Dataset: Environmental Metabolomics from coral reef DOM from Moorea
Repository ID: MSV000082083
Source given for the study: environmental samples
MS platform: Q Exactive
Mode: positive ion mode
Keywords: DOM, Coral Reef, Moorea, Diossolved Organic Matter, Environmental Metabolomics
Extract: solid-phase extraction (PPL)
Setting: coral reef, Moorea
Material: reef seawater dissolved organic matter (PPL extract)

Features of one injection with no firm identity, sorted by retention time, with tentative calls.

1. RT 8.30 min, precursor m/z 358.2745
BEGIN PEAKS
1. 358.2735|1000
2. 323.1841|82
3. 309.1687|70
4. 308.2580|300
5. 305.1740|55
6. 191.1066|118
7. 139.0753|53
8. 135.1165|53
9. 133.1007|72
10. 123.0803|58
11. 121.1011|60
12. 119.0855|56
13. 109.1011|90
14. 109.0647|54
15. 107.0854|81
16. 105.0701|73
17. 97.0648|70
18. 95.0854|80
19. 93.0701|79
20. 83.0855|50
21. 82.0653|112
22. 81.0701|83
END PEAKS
Ranked ion formulas (unconfirmed): C23H36NO2+ 0.79. If right, neutral C23H35NO2, [M+H]+. Under C23H36NO2+: fragment formulas: 308.2580 C19H34NO2+, 191.1066 C12H15O2+, 139.0753 C8H11O2+, 135.1165 C10H15+, 133.1007 C10H13+, 123.0803 C8H11O+, 121.1011 C9H13+, 119.0855 C9H11+, 109.1011 C8H13+, 109.0647 C7H9O+, 107.0854 C8H11+, 105.0701 C8H9+, 97.0648 C6H9O+, 95.0854 C7H11+, 93.0701 C7H9+, 83.0855 C6H11+, 82.0653 C5H8N+, 81.0701 C6H9+.

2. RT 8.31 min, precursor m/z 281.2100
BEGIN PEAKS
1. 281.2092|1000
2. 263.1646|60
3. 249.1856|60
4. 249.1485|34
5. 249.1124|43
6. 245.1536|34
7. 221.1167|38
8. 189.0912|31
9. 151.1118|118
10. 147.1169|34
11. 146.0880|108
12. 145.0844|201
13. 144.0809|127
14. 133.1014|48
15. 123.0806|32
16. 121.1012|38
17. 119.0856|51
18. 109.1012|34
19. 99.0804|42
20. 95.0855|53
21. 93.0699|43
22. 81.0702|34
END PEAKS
By mass alone: 151.1118 C10H15O+, 147.1169 C11H15+, 133.1014 C10H13+, 123.0806 C8H11O+, 121.1012 C9H13+, 119.0856 C9H11+, 109.1012 C8H13+, 99.0804 C6H11O+, 95.0855 C7H11+, 93.0699 C7H9+, 81.0702 C6H9+.

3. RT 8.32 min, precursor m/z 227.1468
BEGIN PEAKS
1. 227.1464|1000 (C13H23OS+ precursor)
2. 209.1536|40
3. 209.1172|53
4. 177.1638|94 (C13H21+ (H2OS lost))
5. 167.1068|80
6. 149.1325|38 (C11H17+ (C2H6OS lost))
7. 149.0964|36 (C10H13O+ (C3H10S lost))
8. 139.1118|36 (C9H15O+ (C4H8S lost))
9. 135.1169|74 (C10H15+ (C3H8OS lost))
10. 135.0807|24 (C9H11O+ (C4H12S lost))
11. 133.1012|29 (C10H13+ (C3H10OS lost))
12. 121.1012|79 (C9H13+ (C4H10OS lost))
13. 119.0858|35 (C9H11+ (C4H12OS lost))
14. 109.1013|51 (C8H13+ (C5H10OS lost))
15. 107.0856|72 (C8H11+ (C5H12OS lost))
16. 100.1121|125
17. 97.1012|23 (C7H13+ (C6H10OS lost))
18. 95.0855|101 (C7H11+ (C6H12OS lost))
19. 93.0699|55 (C7H9+ (C6H14OS lost))
20. 83.0856|26 (C6H11+ (C7H12OS lost))
21. 81.0701|71 (C6H9+ (C7H14OS lost))
22. 79.0544|26 (C6H7+ (C7H16OS lost))
END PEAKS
C13H23OS+; most likely C13H22OS as [M+H]+. No structure assigned. This scan alone may not settle the call.
